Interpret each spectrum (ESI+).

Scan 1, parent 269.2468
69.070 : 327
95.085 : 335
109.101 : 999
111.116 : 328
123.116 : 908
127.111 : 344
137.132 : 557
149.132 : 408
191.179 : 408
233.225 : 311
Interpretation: Likely formula C17H32O2 ([M+H]+, ion C17H33O2+). Estimated probability 0.81. Elutes at 9.7 min.
Peaks: m/z 69.070 C5H9+; m/z 95.085 C7H11+; m/z 109.101 C8H13+; m/z 111.116 C8H15+; m/z 123.116 C9H15+; m/z 127.111 C8H15O+; m/z 137.132 C10H17+; m/z 191.179 C14H23+; m/z 233.225 C17H29+
Candidates for C17H32O2 [M+H]+, with the chance of each: CC(O)CC1C(C)(O)CCC2C(C)(C)CCCC21C 12%; CC1CC(C)(C)C2CCC(C)(O)C(CCO)C2(C)C1 3%; other 85%

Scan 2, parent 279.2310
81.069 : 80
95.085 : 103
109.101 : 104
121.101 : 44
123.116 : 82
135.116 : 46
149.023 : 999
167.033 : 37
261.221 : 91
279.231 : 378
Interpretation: Composition C18H31O2+; not identified further. Elutes at 9.7 min.

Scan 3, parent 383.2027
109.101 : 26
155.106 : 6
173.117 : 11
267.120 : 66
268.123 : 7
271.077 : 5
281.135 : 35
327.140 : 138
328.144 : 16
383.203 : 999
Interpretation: [M+Na]+ of C18H32O7, probably Tributyl citrate, CCCCOC(=O)CC(O)(CC(=O)OCCCC)C(=O)OCCCC. Class: Carboxylic acids and derivatives. Estimated probability 0.86. Elutes at 9.7 min.
Peaks: m/z 109.101 C8H13+; m/z 155.106 C9H15O2+; m/z 173.117 C9H17O3+; m/z 267.120 C12H20NaO5+; m/z 281.135 C13H22NaO5+; m/z 327.140 C14H24NaO7+; m/z 383.203 C18H32NaO7+ (precursor)
Candidates for C18H32O7 [M+Na]+, with the chance of each: Tributyl citrate, CCCCOC(=O)CC(O)(CC(=O)OCCCC)C(=O)OCCCC 86%; tris(2-methylpropyl) 2-hydroxypropane-1,2,3-tricarboxylate, CC(C)COC(=O)CC(O)(CC(=O)OCC(C)C)C(=O)OCC(C)C 6%; other 8%

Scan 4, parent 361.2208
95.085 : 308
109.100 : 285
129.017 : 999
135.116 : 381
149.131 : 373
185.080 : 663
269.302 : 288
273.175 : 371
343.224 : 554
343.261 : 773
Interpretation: Ion formula probably C18H33O7+. Estimated probability 0.86. Elutes at 9.7 min.
Peaks: m/z 95.085 C7H11+; m/z 109.100 C8H13+; m/z 129.017 C5H5O4+; m/z 135.116 C10H15+; m/z 149.131 C11H17+; m/z 185.080 C9H13O4+
Candidates for C18H32O7 [M+H]+, with the chance of each: Tributyl citrate, CCCCOC(=O)CC(O)(CC(=O)OCCCC)C(=O)OCCCC 35%; other 65%

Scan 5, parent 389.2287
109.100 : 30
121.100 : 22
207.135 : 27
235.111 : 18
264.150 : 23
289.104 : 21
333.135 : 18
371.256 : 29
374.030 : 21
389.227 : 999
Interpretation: Ion formula probably C21H34NaO5+. Estimated probability 0.86. Elutes at 9.8 min.
Peaks: m/z 109.100 C8H13+; m/z 121.100 C9H13+; m/z 207.135 C11H20NaO2+; m/z 289.104 C14H18NaO5+; m/z 389.227 C21H34NaO5+ (precursor)

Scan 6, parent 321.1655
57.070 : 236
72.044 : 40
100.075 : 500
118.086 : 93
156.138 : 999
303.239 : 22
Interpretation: Low-mass fragments fit 156.138 C9H18NO+, 118.086 C5H12NO2+, 100.075 C5H10NO+, 57.070 C4H9+. Formula candidates: C13H25N2O7+ (95% of fragment height); C14H29N2O2S2+ (95% of fragment height). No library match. Elutes at 9.8 min.

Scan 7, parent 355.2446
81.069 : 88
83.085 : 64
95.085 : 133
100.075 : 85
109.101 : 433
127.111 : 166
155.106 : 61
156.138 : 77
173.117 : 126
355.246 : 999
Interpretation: Low-mass fragments fit 173.117 C9H17O3+, 155.106 C9H15O2+, 127.111 C8H15O+, 109.101 C8H13+, 100.075 C5H10NO+, 95.085 C7H11+, 83.085 C6H11+, 81.069 C6H9+. Formula: undetermined. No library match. Elutes at 9.8 min.

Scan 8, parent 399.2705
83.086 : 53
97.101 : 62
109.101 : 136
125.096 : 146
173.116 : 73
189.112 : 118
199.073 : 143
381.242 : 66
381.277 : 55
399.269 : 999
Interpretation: Low-mass fragments fit 173.116 C9H17O3+, 125.096 C8H13O+, 109.101 C8H13+, 97.101 C7H13+, 83.086 C6H11+. Formula candidates: C20H40NaO6+ (78% of fragment height). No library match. Elutes at 9.8 min.

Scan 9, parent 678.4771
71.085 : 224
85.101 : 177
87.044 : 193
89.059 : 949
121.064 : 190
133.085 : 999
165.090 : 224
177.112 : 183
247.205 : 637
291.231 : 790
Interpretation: [M+NH4]+ of C35H64O11; a weak lead is CCCCCCCCCc1ccc(OCCOCCOCCOCCOCCOCCOCCOCCOCCOCCO)cc1 or something close to it. Class: Phenol ethers. Estimated probability 0.52. Elutes at 9.9 min.
Peaks: m/z 71.085 C5H11+; m/z 85.101 C6H13+; m/z 87.044 C4H7O2+; m/z 89.059 C4H9O2+; m/z 121.064 C8H9O+; m/z 133.085 C6H13O3+; m/z 165.090 C10H13O2+; m/z 177.112 C8H17O4+; m/z 247.205 C17H27O+; m/z 291.231 C19H31O2+
Candidates for C35H64O11 [M+NH4]+, with the chance of each: CCCCCCCCCc1ccc(OCCOCCOCCOCCOCCOCCOCCOCCOCCOCCO)cc1 18%; CCCCCCC(C)(C)c1ccc(OCCOCCOCCOCCOCCOCCOCCOCCOCCOCCO)cc1 14%; CC(C)CC(C)CC(C)c1ccc(OCCOCCOCCOCCOCCOCCOCCOCCOCCOCCO)cc1 6%; other 62%

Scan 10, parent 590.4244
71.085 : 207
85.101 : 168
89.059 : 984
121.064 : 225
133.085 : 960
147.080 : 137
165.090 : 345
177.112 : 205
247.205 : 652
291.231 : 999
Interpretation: [M+NH4]+ of C31H56O9; a weak lead is CCCCCCCCCc1ccc(OCCOCCOCCOCCOCCOCCOCCOCCO)cc1 or something close to it. Class: Phenol ethers. Estimated probability 0.52. Elutes at 9.9 min.
Peaks: m/z 71.085 C5H11+; m/z 85.101 C6H13+; m/z 121.064 C8H9O+; m/z 147.080 C10H11O+; m/z 165.090 C10H13O2+; m/z 247.205 C17H27O+; m/z 291.231 C19H31O2+
Candidates for C31H56O9 [M+NH4]+, with the chance of each: CCCCCCCCCc1ccc(OCCOCCOCCOCCOCCOCCOCCOCCO)cc1 30%; CCCCCCC(C)(C)c1ccc(OCCOCCOCCOCCOCCOCCOCCOCCO)cc1 20%; other 50%

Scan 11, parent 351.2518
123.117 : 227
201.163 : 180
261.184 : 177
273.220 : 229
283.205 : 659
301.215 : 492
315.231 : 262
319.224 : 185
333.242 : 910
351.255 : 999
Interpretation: Losses from the precursor: 2 H2O to 315.231. Low-mass fragments fit 123.117 C9H15+. Formula: undetermined. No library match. Elutes at 10.0 min.

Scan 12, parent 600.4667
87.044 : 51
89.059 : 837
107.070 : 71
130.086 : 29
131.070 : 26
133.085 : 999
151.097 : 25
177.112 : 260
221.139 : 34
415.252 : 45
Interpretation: [M+NH4]+ of C30H62O10; probably Polidocanol, CCCCCCCCCCCCOCCOCCOCCOCCOCCOCCOCCOCCOCCO or a near isomer. Class: Organooxygen compounds. Estimated probability 0.85. Elutes at 10.0 min.
Peaks: m/z 87.044 C4H7O2+; m/z 89.059 C4H9O2+; m/z 107.070 C4H11O3+; m/z 133.085 C6H13O3+; m/z 177.112 C8H17O4+; m/z 415.252 C18H39O10+
Candidates for C30H62O10 [M+NH4]+, with the chance of each: Polidocanol, CCCCCCCCCCCCOCCOCCOCCOCCOCCOCCOCCOCCOCCO 85%; other 15%

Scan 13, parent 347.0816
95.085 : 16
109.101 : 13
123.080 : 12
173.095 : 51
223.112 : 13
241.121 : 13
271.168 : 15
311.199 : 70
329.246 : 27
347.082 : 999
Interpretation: Low-mass fragments fit 123.080 C8H11O+, 109.101 C8H13+, 95.085 C7H11+. Formula: undetermined. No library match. Elutes at 10.1 min.

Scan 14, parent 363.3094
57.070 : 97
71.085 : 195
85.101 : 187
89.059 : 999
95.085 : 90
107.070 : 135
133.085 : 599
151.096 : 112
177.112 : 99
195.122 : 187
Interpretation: [M+H]+ of C20H42O5; a weak lead is 3,6,9,12-Tetraoxatetracosan-1-ol, CCCCCCCCCCCCOCCOCCOCCOCCO or something close to it. Class: Organooxygen compounds. Estimated probability 0.62. Elutes at 10.2 min.
Peaks: m/z 57.070 C4H9+; m/z 71.085 C5H11+; m/z 85.101 C6H13+; m/z 95.085 C7H11+; m/z 107.070 C4H11O3+; m/z 151.096 C6H15O4+; m/z 195.122 C8H19O5+
Candidates for C20H42O5 [M+H]+, with the chance of each: 3,6,9,12-Tetraoxatetracosan-1-ol, CCCCCCCCCCCCOCCOCCOCCOCCO 62%; other 38%

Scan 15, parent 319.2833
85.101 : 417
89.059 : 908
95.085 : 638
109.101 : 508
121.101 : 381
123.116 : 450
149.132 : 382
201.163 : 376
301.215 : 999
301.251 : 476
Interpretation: Ion formula probably C18H39O4+. Estimated probability 0.83. Elutes at 10.2 min.
Peaks: m/z 85.101 C6H13+; m/z 95.085 C7H11+; m/z 109.101 C8H13+; m/z 121.101 C9H13+; m/z 123.116 C9H15+; m/z 149.132 C11H17+

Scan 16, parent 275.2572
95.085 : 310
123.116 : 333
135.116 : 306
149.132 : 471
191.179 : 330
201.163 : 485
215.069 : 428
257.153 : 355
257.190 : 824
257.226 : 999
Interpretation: Composition C16H35O3+; not identified further. A better scan would help confirm this. Elutes at 10.2 min.

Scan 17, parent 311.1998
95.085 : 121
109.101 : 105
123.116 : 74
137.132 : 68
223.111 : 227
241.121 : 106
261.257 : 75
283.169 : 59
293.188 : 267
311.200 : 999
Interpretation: Composition C21H27O2+; not identified further. Estimated probability 1.00. Elutes at 10.3 min.
Peaks: m/z 95.085 C7H11+; m/z 109.101 C8H13+; m/z 123.116 C9H15+; m/z 137.132 C10H17+; m/z 223.111 C16H15O+; m/z 241.121 C16H17O2+; m/z 283.169 C19H23O2+; m/z 311.200 C21H27O2+ (precursor)

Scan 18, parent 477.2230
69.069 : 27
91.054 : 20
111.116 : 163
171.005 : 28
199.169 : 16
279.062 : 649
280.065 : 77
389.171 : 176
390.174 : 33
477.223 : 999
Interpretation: [M+Na]+ of C27H34O6; a weak lead is CC(C)C(=O)OCC(C)(C)C(OC(=O)c1ccccc1C(=O)OCc1ccccc1)C(C)C or something close to it. Class: Benzene and substituted derivatives. Estimated probability 0.56. Elutes at 10.4 min.
Peaks: m/z 69.069 C5H9+; m/z 111.116 C8H15+; m/z 279.062 C15H12NaO4+; m/z 389.171 C23H26NaO4+; m/z 477.223 C27H34NaO6+ (precursor)
Candidates for C27H34O6 [M+Na]+, with the chance of each: CC(C)C(=O)OCC(C)(C)C(OC(=O)c1ccccc1C(=O)OCc1ccccc1)C(C)C 56%; CCCC(=O)OCC(C)(C)C(OC(=O)c1ccccc1C(=O)OCc1ccccc1)C(C)C 8%; CC(C)C(=O)OC(C(C)C)C(C)(C)COC(=O)c1ccccc1C(=O)OCc1ccccc1 (in silico) 3%; other 33%

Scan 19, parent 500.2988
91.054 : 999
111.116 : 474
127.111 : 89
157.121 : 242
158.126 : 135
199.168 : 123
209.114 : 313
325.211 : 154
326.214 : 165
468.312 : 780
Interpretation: Likely formula C29H38O6 ([M+NH4]+, ion C29H42NO6+). Class: Benzene and substituted derivatives. A better scan would help confirm this. Estimated probability 0.88. Elutes at 10.4 min.
Peaks: m/z 91.054 C7H7+; m/z 111.116 C8H15+; m/z 127.111 C8H15O+; m/z 157.121 C9H17O2+; m/z 199.168 C12H23O2+

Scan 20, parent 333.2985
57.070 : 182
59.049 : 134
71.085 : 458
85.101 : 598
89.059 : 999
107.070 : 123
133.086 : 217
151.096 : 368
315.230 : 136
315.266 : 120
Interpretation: [M+H]+ of C19H40O4; a weak lead is 2-[2-(2-tridecoxyethoxy)ethoxy]ethanol, CCCCCCCCCCCCCOCCOCCOCCO or something close to it. Class: Organooxygen compounds. Estimated probability 0.57. Elutes at 10.5 min.
Peaks: m/z 57.070 C4H9+; m/z 59.049 C3H7O+; m/z 71.085 C5H11+; m/z 85.101 C6H13+; m/z 107.070 C4H11O3+; m/z 151.096 C6H15O4+
Candidates for C19H40O4 [M+H]+, with the chance of each: 2-[2-(2-tridecoxyethoxy)ethoxy]ethanol, CCCCCCCCCCCCCOCCOCCOCCO 57%; 2-[2-[2-(11-methyldodecoxy)ethoxy]ethoxy]ethanol, CC(C)CCCCCCCCCCOCCOCCOCCO 4%; other 39%

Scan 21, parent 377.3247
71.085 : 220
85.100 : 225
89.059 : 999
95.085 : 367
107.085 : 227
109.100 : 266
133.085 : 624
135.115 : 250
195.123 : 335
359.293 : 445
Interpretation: Likely formula C21H44O5 ([M+H]+, ion C21H45O5+). Class: Organooxygen compounds. Estimated probability 0.90. Elutes at 10.5 min.
Peaks: m/z 71.085 C5H11+; m/z 85.100 C6H13+; m/z 95.085 C7H11+; m/z 107.085 C8H11+; m/z 109.100 C8H13+; m/z 135.115 C10H15+; m/z 195.123 C8H19O5+
Candidates for C21H44O5 [M+H]+, with the chance of each: 2-[2-[2-(2-tridecoxyethoxy)ethoxy]ethoxy]ethanol, CCCCCCCCCCCCCOCCOCCOCCOCCO 10%; other 90%

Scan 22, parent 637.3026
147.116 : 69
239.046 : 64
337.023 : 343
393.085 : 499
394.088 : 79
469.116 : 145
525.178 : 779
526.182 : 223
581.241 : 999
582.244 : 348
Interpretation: Ion formula probably C33H51O8P2+. Estimated probability 0.58. Elutes at 10.5 min.
Peaks: m/z 147.116 C11H15+; m/z 239.046 C11H12O4P+; m/z 337.023 C11H15O8P2+; m/z 393.085 C15H23O8P2+; m/z 469.116 C21H27O8P2+; m/z 525.178 C25H35O8P2+; m/z 581.241 C29H43O8P2+
Candidates for C33H50O8P2 [M+H]+, with the chance of each: CC(C)(C)c1ccc(OP2(=O)OCC3(CO2)COP(=O)(Oc2ccc(C(C)(C)C)cc2C(C)(C)C)OC3)c(C(C)(C)C)c1 47%; other 53%

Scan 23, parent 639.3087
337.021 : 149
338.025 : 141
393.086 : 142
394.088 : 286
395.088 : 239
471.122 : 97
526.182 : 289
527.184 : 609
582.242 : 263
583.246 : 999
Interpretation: Ion formula probably C33H51O8P2+. What was isolated is the M+2 isotope of that ion. Elutes at 10.5 min.

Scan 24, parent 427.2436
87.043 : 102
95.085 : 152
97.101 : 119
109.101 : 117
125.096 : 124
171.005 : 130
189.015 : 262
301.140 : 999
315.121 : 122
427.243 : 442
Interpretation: Likely formula C24H36O5 ([M+Na]+, ion C24H36NaO5+). Estimated probability 0.75. Elutes at 10.5 min.
Peaks: m/z 87.043 C4H7O2+; m/z 95.085 C7H11+; m/z 97.101 C7H13+; m/z 109.101 C8H13+; m/z 125.096 C8H13O+; m/z 189.015 C8H6NaO4+; m/z 301.140 C16H22NaO4+; m/z 427.243 C24H36NaO5+ (precursor)
Candidates for C24H36O5 [M+Na]+, with the chance of each: 2-O-octanoyl 1-O-octyl benzene-1,2-dicarboxylate, CCCCCCCCOC(=O)c1ccccc1C(=O)OC(=O)CCCCCCC 38%; other 62%

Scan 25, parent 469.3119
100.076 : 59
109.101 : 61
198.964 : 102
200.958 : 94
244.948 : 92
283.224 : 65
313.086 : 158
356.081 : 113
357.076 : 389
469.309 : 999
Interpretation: Low-mass fragments fit 109.101 C8H13+, 100.076 C5H10NO+. Formula: undetermined. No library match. Elutes at 10.5 min.

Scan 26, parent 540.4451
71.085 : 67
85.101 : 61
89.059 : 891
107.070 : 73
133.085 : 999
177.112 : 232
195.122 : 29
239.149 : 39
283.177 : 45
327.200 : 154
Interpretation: [M+NH4]+ of C28H58O8; a weak lead is CCCCCCCCCCCCCCOCCOCCOCCOCCOCCOCCOCCO or something close to it. Class: Organooxygen compounds. Estimated probability 0.59. Elutes at 10.7 min.
Peaks: m/z 71.085 C5H11+; m/z 85.101 C6H13+; m/z 107.070 C4H11O3+; m/z 327.200 C14H31O8+
Candidates for C28H58O8 [M+NH4]+, with the chance of each: CCCCCCCCCCCCCCOCCOCCOCCOCCOCCOCCOCCO 59%; other 41%

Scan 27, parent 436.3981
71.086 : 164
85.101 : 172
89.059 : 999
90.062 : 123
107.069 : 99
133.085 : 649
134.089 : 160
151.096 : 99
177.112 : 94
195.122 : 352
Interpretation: [M+NH4]+ of C24H50O5; a weak lead is 2-[2-[2-(2-hexadecoxyethoxy)ethoxy]ethoxy]ethanol, CCCCCCCCCCCCCCCCOCCOCCOCCOCCO or something close to it. Class: Organooxygen compounds. Estimated probability 0.52. Elutes at 10.7 min.
Peaks: m/z 71.086 C5H11+; m/z 85.101 C6H13+; m/z 107.069 C4H11O3+; m/z 151.096 C6H15O4+; m/z 195.122 C8H19O5+
Candidates for C24H50O5 [M+NH4]+, with the chance of each: 2-[2-[2-(2-hexadecoxyethoxy)ethoxy]ethoxy]ethanol, CCCCCCCCCCCCCCCCOCCOCCOCCOCCO 39%; other 61%

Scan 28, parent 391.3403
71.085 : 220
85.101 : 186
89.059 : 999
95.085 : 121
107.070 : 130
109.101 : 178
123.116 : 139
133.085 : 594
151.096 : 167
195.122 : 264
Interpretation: [M+H]+ of C22H46O5; a weak lead is 2-[2-[2-(2-tetradecoxyethoxy)ethoxy]ethoxy]ethanol, CCCCCCCCCCCCCCOCCOCCOCCOCCO or something close to it. Class: Organooxygen compounds. Estimated probability 0.60. Elutes at 10.7 min.
Peaks: m/z 71.085 C5H11+; m/z 85.101 C6H13+; m/z 95.085 C7H11+; m/z 107.070 C4H11O3+; m/z 109.101 C8H13+; m/z 123.116 C9H15+; m/z 151.096 C6H15O4+; m/z 195.122 C8H19O5+
Candidates for C22H46O5 [M+H]+, with the chance of each: 2-[2-[2-(2-tetradecoxyethoxy)ethoxy]ethoxy]ethanol, CCCCCCCCCCCCCCOCCOCCOCCOCCO 60%; other 40%

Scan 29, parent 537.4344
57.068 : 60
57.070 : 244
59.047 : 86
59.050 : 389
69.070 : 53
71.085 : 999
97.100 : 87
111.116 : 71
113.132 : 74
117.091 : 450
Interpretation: Ion formula probably C29H61O8+. Class: Organooxygen compounds. Estimated probability 0.84. Elutes at 10.8 min.
Peaks: m/z 57.070 C4H9+; m/z 59.050 C3H7O+; m/z 69.070 C5H9+; m/z 71.085 C5H11+; m/z 97.100 C7H13+; m/z 111.116 C8H15+; m/z 113.132 C8H17+; m/z 117.091 C6H13O2+

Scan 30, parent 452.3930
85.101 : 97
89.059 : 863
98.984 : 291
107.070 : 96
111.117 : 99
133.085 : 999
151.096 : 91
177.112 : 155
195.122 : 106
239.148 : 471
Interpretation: [M+NH4]+ of C24H50O6; probably CCCCCCCCCCCCCCOCCOCCOCCOCCOCCO or a near isomer. Class: Organooxygen compounds. Estimated probability 0.72. Elutes at 10.8 min.
Peaks: m/z 85.101 C6H13+; m/z 107.070 C4H11O3+; m/z 111.117 C8H15+; m/z 151.096 C6H15O4+; m/z 195.122 C8H19O5+; m/z 239.148 C10H23O6+
Candidates for C24H50O6 [M+NH4]+, with the chance of each: CCCCCCCCCCCCCCOCCOCCOCCOCCOCCO 72%; other 28%

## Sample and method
Source given for the study: environmental samples
Acquired on: LTQ Orbitrap Elite
Study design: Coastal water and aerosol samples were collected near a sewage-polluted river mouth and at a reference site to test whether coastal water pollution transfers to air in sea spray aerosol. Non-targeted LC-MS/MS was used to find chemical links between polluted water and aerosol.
Run details: material: sea spray aerosol on filter
Project: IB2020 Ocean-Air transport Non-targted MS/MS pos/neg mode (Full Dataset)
